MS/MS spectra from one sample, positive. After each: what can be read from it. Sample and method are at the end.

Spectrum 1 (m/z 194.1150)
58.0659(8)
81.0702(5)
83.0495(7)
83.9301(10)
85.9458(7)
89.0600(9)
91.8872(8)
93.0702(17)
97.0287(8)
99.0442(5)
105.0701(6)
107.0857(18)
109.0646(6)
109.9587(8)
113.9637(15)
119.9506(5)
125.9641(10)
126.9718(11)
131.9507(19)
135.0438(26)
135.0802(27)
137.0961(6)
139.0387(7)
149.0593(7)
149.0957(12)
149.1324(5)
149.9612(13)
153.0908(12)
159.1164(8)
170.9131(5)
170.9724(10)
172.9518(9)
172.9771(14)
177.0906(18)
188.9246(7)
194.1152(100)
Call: By mass alone: 99.0442 C5H7O2+, 89.0600 C4H9O2+, 83.0495 C5H7O+, 81.0702 C6H9+. Retention time: 2.4 min.

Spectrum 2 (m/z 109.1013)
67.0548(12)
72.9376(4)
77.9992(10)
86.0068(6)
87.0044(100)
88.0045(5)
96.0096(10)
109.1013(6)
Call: The ion is C8H13+. A better scan would help confirm this. Much of the strong signal is not assigned to this ion. Retention time: 2.5 min.

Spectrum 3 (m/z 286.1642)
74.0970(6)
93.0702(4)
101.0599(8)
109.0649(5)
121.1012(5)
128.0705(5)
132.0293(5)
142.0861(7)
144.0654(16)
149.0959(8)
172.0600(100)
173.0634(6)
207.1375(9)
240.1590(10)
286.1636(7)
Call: C14H24NO5+; most likely C14H23NO5 as [M+H]+. No structure assigned. (p = 0.80). Retention time: 2.5 min.
Peak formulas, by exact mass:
286.1636 = C14H24NO5+ precursor
240.1590 = C13H22NO3+
207.1375 = C13H19O2+
172.0600 = C7H10NO4+
149.0959 = C10H13O+
144.0654 = C6H10NO3+
142.0861 = C7H12NO2+
132.0293 = C4H6NO4+
128.0705 = C6H10NO2+
121.1012 = C9H13+
109.0649 = C7H9O+
101.0599 = C5H9O2+
93.0702 = C7H9+
74.0970 = C4H12N+

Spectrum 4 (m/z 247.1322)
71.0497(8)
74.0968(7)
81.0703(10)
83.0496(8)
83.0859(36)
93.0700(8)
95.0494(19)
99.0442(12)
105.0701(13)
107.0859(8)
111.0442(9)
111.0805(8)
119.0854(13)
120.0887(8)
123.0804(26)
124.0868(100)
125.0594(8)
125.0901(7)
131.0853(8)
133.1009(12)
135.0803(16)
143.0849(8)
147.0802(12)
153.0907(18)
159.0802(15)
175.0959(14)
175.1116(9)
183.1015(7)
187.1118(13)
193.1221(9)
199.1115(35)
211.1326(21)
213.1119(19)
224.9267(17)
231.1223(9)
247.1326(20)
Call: The ion is C15H19O3+. (p = 0.99). Retention time: 2.5 min.
Peak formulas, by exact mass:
247.1326 = C15H19O3+ precursor
199.1115 = C14H15O+
193.1221 = C12H17O2+
187.1118 = C13H15O+
183.1015 = C10H15O3+
175.1116 = C12H15O+
159.0802 = C11H11O+
153.0907 = C9H13O2+
147.0802 = C10H11O+
143.0849 = C11H11+
135.0803 = C9H11O+
133.1009 = C10H13+
131.0853 = C10H11+
125.0594 = C7H9O2+
123.0804 = C8H11O+
119.0854 = C9H11+
111.0805 = C7H11O+
111.0442 = C6H7O2+
107.0859 = C8H11+
105.0701 = C8H9+
99.0442 = C5H7O2+
95.0494 = C6H7O+
93.0700 = C7H9+
83.0859 = C6H11+
83.0496 = C5H7O+
81.0703 = C6H9+
71.0497 = C4H7O+

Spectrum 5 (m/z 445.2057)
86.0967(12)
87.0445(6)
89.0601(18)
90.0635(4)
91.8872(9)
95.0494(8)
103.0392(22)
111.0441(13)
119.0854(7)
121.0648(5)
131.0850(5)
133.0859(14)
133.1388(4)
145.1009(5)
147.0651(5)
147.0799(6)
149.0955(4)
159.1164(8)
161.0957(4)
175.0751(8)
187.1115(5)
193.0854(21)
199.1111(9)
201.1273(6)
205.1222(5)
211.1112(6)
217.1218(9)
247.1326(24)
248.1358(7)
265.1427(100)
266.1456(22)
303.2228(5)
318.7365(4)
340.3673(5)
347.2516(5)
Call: Mass differences fit C6H12O6 to 265.1427. By mass alone: 159.1164 C12H15+, 145.1009 C11H13+, 133.0859 C6H13O3+, 121.0648 C8H9O+, 119.0854 C9H11+, 111.0441 C6H7O2+, 103.0392 C4H7O3+, 95.0494 C6H7O+, 89.0601 C4H9O2+, 86.0967 C5H12N+. Retention time: 2.5 min.

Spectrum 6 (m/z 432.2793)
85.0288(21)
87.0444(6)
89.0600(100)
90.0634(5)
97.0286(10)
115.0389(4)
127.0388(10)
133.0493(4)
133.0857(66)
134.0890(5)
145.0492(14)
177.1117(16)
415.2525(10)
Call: Likely Nonaethylene glycol, OCCOCCOCCOCCOCCOCCOCCOCCOCCO (C18H38O10, [M+NH4]+). Likely class: Organooxygen compounds. (p = 0.84). Retention time: 2.5 min.
Ranked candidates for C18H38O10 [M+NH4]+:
Nonaethylene glycol, OCCOCCOCCOCCOCCOCCOCCOCCOCCO: 84%
not listed: 16%
Peak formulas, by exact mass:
415.2525 = C18H39O10+
177.1117 = C8H17O4+ (*CCOCCOCCOCCO)
145.0492 = C6H9O4+
133.0857 = C6H13O3+ (*CCOCCOCCO)
133.0493 = C5H9O4+
127.0388 = C6H7O3+
115.0389 = C5H7O3+
97.0286 = C5H5O2+
89.0600 = C4H9O2+ (*CCOCCO)
87.0444 = C4H7O2+
85.0288 = C4H5O2+

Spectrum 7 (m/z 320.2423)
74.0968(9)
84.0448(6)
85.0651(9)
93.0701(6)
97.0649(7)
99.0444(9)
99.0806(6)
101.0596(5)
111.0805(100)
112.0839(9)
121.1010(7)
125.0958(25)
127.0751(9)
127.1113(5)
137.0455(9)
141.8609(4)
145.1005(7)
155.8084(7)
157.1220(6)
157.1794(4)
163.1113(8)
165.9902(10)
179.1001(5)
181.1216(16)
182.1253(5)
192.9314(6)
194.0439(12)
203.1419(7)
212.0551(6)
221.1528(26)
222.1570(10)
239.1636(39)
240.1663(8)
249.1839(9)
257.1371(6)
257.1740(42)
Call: C16H34NO5+; most likely C16H30O5 as [M+NH4]+. No structure assigned. (p = 0.83). Retention time: 2.5 min.
Peak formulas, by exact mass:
257.1740 = C14H25O4+
239.1636 = C14H23O3+
221.1528 = C14H21O2+
163.1113 = C11H15O+
157.1220 = C9H17O2+
145.1005 = C11H13+
127.1113 = C8H15O+
127.0751 = C7H11O2+
125.0958 = C8H13O+
121.1010 = C9H13+
111.0805 = C7H11O+
101.0596 = C5H9O2+
99.0806 = C6H11O+
99.0444 = C5H7O2+
97.0649 = C6H9O+
93.0701 = C7H9+
85.0651 = C5H9O+

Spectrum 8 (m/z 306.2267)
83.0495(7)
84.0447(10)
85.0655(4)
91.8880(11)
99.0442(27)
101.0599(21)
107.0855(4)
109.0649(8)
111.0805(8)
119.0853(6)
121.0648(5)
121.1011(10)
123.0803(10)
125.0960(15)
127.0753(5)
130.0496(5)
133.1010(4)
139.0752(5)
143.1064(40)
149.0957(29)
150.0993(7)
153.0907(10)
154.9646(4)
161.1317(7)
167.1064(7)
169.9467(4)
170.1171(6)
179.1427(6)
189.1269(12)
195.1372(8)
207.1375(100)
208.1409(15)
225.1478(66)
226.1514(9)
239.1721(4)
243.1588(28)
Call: C15H32NO5+; most likely C15H28O5 as [M+NH4]+. No structure assigned. (p = 0.76). Retention time: 2.5 min.
Peak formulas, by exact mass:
243.1588 = C13H23O4+
225.1478 = C13H21O3+
207.1375 = C13H19O2+
195.1372 = C12H19O2+
189.1269 = C13H17O+
179.1427 = C12H19O+
167.1064 = C10H15O2+
161.1317 = C12H17+
153.0907 = C9H13O2+
149.0957 = C10H13O+
143.1064 = C8H15O2+
139.0752 = C8H11O2+
133.1010 = C10H13+
127.0753 = C7H11O2+
125.0960 = C8H13O+
123.0803 = C8H11O+
121.1011 = C9H13+
121.0648 = C8H9O+
119.0853 = C9H11+
111.0805 = C7H11O+
109.0649 = C7H9O+
107.0855 = C8H11+
101.0599 = C5H9O2+
99.0442 = C5H7O2+
85.0655 = C5H9O+
83.0495 = C5H7O+

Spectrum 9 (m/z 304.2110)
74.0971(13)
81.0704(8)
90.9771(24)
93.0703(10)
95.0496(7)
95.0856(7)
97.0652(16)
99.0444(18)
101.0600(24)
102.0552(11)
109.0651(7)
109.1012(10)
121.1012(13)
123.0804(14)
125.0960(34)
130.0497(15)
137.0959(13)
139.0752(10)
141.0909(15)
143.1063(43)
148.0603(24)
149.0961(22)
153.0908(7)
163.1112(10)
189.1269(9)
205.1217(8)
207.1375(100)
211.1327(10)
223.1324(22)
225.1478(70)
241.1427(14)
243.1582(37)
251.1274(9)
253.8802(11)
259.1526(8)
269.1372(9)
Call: Ion formula probably C15H30NO5+. (p = 0.81). Retention time: 2.5 min.
Peak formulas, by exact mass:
243.1582 = C13H23O4+
241.1427 = C13H21O4+
225.1478 = C13H21O3+
223.1324 = C13H19O3+
211.1327 = C12H19O3+
207.1375 = C13H19O2+
205.1217 = C13H17O2+
189.1269 = C13H17O+
163.1112 = C11H15O+
153.0908 = C9H13O2+
149.0961 = C10H13O+
143.1063 = C8H15O2+
141.0909 = C8H13O2+
139.0752 = C8H11O2+
137.0959 = C9H13O+
125.0960 = C8H13O+
123.0804 = C8H11O+
121.1012 = C9H13+
109.1012 = C8H13+
109.0651 = C7H9O+
101.0600 = C5H9O2+
99.0444 = C5H7O2+
97.0652 = C6H9O+
95.0856 = C7H11+
95.0496 = C6H7O+
93.0703 = C7H9+
81.0704 = C6H9+

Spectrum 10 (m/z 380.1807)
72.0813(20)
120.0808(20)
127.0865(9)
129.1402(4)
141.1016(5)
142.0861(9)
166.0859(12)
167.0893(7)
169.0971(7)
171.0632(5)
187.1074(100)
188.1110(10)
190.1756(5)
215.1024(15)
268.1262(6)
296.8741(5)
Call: [M+H]+ of C18H25N3O6; a weak lead is Asp-Val-Phe, CC(C)C(NC(=O)C(N)CC(=O)O)C(=O)NC(Cc1ccccc1)C(=O)O or something close to it. Likely class: Polypeptides. (p = 0.66). Retention time: 2.5 min.
Ranked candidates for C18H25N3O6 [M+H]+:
Asp-Val-Phe, CC(C)C(NC(=O)C(N)CC(=O)O)C(=O)NC(Cc1ccccc1)C(=O)O: 66%
not listed: 34%
Peak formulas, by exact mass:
215.1024 = C9H15N2O4+
187.1074 = C8H15N2O3+
169.0971 = C8H13N2O2+
166.0859 = C9H12NO2+
142.0861 = C7H12NO2+
141.1016 = C7H13N2O+
127.0865 = C6H11N2O+
120.0808 = C8H10N+
72.0813 = C4H10N+

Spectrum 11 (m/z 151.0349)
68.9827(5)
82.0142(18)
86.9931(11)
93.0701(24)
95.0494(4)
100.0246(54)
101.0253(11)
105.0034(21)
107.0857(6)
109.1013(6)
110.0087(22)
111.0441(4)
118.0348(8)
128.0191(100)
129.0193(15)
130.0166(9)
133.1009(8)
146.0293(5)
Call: Reads as magnesium adduct ion (MgC5H7N2O2+). (p = 0.79). Retention time: 2.6 min.

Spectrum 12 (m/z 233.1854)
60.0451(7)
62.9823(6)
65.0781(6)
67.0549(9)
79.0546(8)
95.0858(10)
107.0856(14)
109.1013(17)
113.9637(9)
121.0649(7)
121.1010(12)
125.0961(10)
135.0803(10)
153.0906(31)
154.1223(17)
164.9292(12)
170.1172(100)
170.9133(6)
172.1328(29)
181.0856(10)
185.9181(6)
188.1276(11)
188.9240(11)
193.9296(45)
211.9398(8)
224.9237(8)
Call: Ion formula probably C11H25N2O3+. This ion alone may not settle the call. (p = 0.87). Retention time: 2.6 min.
Peak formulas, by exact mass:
188.1276 = C9H18NO3+
172.1328 = C9H18NO2+
170.1172 = C9H16NO2+
154.1223 = C9H16NO+
125.0961 = C8H13O+
121.1010 = C9H13+
121.0649 = C8H9O+
109.1013 = C8H13+
107.0856 = C8H11+
95.0858 = C7H11+
79.0546 = C6H7+
67.0549 = C5H7+
60.0451 = C2H6NO+

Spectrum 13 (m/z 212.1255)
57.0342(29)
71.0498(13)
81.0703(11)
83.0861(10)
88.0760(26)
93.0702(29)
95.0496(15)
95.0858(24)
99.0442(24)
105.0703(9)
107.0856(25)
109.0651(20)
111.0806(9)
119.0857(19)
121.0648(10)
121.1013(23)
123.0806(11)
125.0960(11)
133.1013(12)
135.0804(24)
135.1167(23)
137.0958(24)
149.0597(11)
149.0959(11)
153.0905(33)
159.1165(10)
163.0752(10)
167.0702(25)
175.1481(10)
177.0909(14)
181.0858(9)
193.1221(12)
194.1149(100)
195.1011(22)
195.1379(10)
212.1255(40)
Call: Mass differences fit H2O to 194.1149. By mass alone: 88.0760 C4H10NO+. Retention time: 2.6 min.

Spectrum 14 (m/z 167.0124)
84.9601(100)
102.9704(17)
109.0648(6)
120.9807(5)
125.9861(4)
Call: Likely inorganic or metal-containing ion. (p = 0.80). Retention time: 2.6 min.

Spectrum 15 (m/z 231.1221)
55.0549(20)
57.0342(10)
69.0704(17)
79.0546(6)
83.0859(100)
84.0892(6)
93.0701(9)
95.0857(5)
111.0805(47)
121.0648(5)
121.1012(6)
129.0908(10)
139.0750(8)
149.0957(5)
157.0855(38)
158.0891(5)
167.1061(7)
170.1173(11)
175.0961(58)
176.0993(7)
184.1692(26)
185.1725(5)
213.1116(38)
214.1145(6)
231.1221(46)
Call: C11H19O5+; most likely C11H18O5 as [M+H]+. No structure assigned. (p = 0.88). Retention time: 2.6 min.
Ranked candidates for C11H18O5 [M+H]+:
8-(oxiran-2-ylmethoxy)-8-oxooctanoic acid, O=C(O)CCCCCCC(=O)OCC1CO1: 28%
not listed: 72%
Peak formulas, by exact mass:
231.1221 = C11H19O5+ precursor
213.1116 = C11H17O4+
175.0961 = C8H15O4+
167.1061 = C10H15O2+
157.0855 = C8H13O3+
149.0957 = C10H13O+
139.0750 = C8H11O2+
129.0908 = C7H13O2+
121.1012 = C9H13+
121.0648 = C8H9O+
111.0805 = C7H11O+
95.0857 = C7H11+
93.0701 = C7H9+
83.0859 = C6H11+
79.0546 = C6H7+
69.0704 = C5H9+
57.0342 = C3H5O+
55.0549 = C4H7+

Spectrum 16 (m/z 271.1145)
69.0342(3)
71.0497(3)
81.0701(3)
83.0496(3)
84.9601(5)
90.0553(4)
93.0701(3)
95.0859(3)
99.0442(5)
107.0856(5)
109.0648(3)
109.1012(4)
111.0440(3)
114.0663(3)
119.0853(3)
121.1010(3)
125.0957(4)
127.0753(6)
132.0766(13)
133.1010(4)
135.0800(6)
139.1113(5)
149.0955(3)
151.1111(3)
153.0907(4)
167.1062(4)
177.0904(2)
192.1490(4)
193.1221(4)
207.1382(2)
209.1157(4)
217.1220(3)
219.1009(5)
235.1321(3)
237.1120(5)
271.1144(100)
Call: The ion is C11H20NaO6+. This ion alone may not settle the call. (p = 0.97). Retention time: 2.6 min.
Peak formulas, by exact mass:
271.1144 = C11H20NaO6+ precursor
209.1157 = C10H18NaO3+
177.0904 = C11H13O2+
167.1062 = C10H15O2+
153.0907 = C9H13O2+
151.1111 = C10H15O+
149.0955 = C10H13O+
139.1113 = C9H15O+
135.0800 = C9H11O+
133.1010 = C10H13+
127.0753 = C7H11O2+
125.0957 = C8H13O+
121.1010 = C9H13+
119.0853 = C9H11+
111.0440 = C6H7O2+
109.1012 = C8H13+
109.0648 = C7H9O+
107.0856 = C8H11+
99.0442 = C5H7O2+
95.0859 = C7H11+
93.0701 = C7H9+
83.0496 = C5H7O+
81.0701 = C6H9+
71.0497 = C4H7O+
69.0342 = C4H5O+

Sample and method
Organism or sample type: Homo sapiens
MS platform: Q Exactive
Study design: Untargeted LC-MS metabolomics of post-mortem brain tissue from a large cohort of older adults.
Material: brain tissue
Dataset: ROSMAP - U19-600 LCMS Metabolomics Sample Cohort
